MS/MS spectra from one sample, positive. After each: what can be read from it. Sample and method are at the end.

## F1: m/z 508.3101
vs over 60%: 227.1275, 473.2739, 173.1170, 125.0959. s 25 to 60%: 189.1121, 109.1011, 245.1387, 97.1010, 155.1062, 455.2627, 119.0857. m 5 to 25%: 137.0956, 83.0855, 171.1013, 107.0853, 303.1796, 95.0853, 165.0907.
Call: Main product ions: 473.2739 C24H41O9+, 227.1275 C12H19O4+. Likely formula C24H42O10 ([M+NH4]+, ion C24H46NO10+). (p = 0.79). It comes off at 4.7 min.

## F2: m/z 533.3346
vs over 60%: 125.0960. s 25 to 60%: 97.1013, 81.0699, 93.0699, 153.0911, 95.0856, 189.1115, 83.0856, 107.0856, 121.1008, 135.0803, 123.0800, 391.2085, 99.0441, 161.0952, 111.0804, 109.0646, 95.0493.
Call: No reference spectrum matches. Candidate ion formulas, none certain: C26H50N2O7P+ (score 0.47, explains 91%). Small ions: 153.0911 C9H13O2+, 121.1008 C9H13+, 107.0856 C8H11+, 97.1013 C7H13+, 95.0856 C7H11+, 93.0699 C7H9+, 83.0856 C6H11+, 81.0699 C6H9+. It comes off at 4.9 min.

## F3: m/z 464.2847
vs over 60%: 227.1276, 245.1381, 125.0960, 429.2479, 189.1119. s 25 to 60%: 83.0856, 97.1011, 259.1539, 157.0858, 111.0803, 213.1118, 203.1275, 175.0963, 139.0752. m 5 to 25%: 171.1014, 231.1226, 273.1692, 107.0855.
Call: Tentative composition C22H42NO9+. It comes off at 4.9 min.

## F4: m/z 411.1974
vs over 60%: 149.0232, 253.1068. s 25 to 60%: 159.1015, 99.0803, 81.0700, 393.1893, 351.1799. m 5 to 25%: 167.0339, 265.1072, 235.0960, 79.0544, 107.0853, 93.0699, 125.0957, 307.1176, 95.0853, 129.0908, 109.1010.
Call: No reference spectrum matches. Candidate ion formulas, none certain: C19H32NaO8+ (score 0.12, explains 91%). Small ions: 159.1015 C8H15O3+, 129.0908 C7H13O2+, 107.0853 C8H11+, 99.0803 C6H11O+, 95.0853 C7H11+, 93.0699 C7H9+, 81.0700 C6H9+, 79.0544 C6H7+. It comes off at 4.7 min.

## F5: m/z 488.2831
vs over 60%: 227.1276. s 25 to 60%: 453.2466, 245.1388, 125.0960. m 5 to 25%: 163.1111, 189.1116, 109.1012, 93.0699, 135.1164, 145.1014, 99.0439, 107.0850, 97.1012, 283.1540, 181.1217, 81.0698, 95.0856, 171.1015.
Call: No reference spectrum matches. Candidate ion formulas, none certain: C24H42NO9+ (score 0.21, explains 100%). Mass differences fit H2O + NH3 to 453.2466. Small ions: 145.1014 C11H13+, 135.1164 C10H15+, 109.1012 C8H13+, 107.0850 C8H11+, 99.0439 C5H7O2+, 97.1012 C7H13+, 93.0699 C7H9+, 81.0698 C6H9+. It comes off at 4.8 min.

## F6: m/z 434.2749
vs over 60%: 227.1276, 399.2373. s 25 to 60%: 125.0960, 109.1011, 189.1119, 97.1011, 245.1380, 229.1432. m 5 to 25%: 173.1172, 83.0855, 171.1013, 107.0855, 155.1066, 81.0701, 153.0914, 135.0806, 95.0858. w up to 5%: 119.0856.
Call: Main product ions: 399.2373 C21H35O7+, 227.1276 C12H19O4+, 189.1119 C9H17O4+, 109.1011 C8H13+. Likely formula C21H36O8 ([M+NH4]+, ion C21H40NO8+). (p = 0.98). It comes off at 4.7 min.

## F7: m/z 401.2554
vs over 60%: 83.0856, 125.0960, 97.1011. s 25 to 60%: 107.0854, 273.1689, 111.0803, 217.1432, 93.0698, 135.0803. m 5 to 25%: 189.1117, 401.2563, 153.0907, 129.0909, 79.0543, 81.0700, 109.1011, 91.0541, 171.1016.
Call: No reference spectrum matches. Candidate ion formulas, none certain: C20H38N2O4P+ (score 0.12, explains 94%). Small ions: 129.0909 C7H13O2+, 111.0803 C7H11O+, 107.0854 C8H11+, 97.1011 C7H13+, 93.0698 C7H9+, 83.0856 C6H11+, 81.0700 C6H9+, 79.0543 C6H7+. It comes off at 4.8 min.

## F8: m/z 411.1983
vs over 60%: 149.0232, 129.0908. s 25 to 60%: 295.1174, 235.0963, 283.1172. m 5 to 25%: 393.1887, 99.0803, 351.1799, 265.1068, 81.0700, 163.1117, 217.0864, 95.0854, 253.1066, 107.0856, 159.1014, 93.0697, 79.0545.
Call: Tentative composition C19H32NaO8+. The call may need more than this one scan. (p = 0.67). It comes off at 4.8 min.

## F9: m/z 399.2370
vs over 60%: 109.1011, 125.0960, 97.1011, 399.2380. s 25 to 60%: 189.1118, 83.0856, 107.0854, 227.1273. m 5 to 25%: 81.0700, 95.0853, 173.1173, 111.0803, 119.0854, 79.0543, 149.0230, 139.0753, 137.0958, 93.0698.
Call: Fragments: 109.1011 C8H13+, 97.1011 C7H13+. Likely formula C21H34O7 ([M+H]+, ion C21H35O7+). (p = 0.72). It comes off at 4.7 min.

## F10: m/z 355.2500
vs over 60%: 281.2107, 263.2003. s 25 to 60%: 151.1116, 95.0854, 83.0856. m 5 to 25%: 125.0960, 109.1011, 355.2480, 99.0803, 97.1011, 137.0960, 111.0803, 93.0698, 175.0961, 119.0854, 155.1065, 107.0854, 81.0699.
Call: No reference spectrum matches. No formula scored well. Small ions: 151.1116 C10H15O+, 137.0960 C9H13O+, 111.0803 C7H11O+, 109.1011 C8H13+, 99.0803 C6H11O+, 97.1011 C7H13+, 95.0854 C7H11+, 83.0856 C6H11+. It comes off at 4.9 min.

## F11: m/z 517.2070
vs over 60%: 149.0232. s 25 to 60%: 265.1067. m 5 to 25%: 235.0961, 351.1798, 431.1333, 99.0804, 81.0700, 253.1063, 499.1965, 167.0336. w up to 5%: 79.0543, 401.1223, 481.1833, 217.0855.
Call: Assigned ions: 351.1798 C19H27O6+, 265.1067 C14H17O5+, 235.0961 C13H15O4+, 149.0232 C8H5O3+. Likely formula C27H32O10 ([M+H]+, ion C27H33O10+). (p = 0.85). It comes off at 4.8 min.

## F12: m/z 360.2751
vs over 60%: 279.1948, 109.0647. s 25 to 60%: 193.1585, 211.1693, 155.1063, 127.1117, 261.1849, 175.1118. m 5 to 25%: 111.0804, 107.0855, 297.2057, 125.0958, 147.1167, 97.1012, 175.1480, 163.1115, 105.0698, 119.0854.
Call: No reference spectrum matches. Candidate ion formulas, none certain: C19H38NO5+ (score 0.70, explains 100%). Assuming C19H38NO5+: main product ions: 279.1948 C17H27O3+, 109.0647 C7H9O+. It comes off at 4.9 min.

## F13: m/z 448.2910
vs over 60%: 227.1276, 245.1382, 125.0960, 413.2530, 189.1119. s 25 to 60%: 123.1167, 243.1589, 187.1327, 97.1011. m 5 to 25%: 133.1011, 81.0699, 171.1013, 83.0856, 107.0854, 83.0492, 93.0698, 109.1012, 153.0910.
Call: Peaks explained: 413.2530 C22H37O7+, 245.1382 C12H21O5+, 243.1589 C13H23O4+, 227.1276 C12H19O4+, 189.1119 C9H17O4+, 123.1167 C9H15+. Tentative composition C22H42NO8+. It comes off at 4.7 min.

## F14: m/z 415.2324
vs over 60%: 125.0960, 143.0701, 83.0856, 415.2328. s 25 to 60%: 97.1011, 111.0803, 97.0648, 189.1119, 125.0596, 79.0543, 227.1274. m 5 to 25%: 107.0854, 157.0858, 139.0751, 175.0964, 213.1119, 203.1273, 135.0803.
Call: Assigned ions: 189.1119 C9H17O4+, 143.0701 C7H11O3+, 111.0803 C7H11O+, 97.1011 C7H13+, 97.0648 C6H9O+, 83.0856 C6H11+. Tentative composition C21H35O8+. (p = 0.58). It comes off at 4.7 min.

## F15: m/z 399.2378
vs over 60%: 109.1011, 125.0958, 95.0854, 97.1010. s 25 to 60%: 189.1119, 399.2347, 93.0699, 193.1219, 107.0854, 137.0961, 81.0700, 83.0854, 155.1061, 119.0852. m 5 to 25%: 163.1115, 149.0959, 227.1273, 99.0805.
Call: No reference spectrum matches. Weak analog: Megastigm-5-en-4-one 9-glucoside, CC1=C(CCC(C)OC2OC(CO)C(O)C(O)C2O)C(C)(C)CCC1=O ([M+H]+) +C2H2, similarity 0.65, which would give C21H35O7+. Candidate ion formulas, none certain: C21H35O7+ (score 0.86, explains 100%). Assuming C21H35O7+: main product ions: 193.1219 C12H17O2+, 189.1119 C9H17O4+, 109.1011 C8H13+, 97.1010 C7H13+, 95.0854 C7H11+, 93.0699 C7H9+. It comes off at 4.9 min.

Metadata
Organism listed for the study: Homo sapiens
MS platform: Q Exactive
Study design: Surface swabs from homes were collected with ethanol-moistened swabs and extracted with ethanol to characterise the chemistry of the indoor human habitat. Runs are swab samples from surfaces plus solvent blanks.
Setting: house
Material: surface swab
Extract: ethanol
Data set: Homechem LCMS data
MassIVE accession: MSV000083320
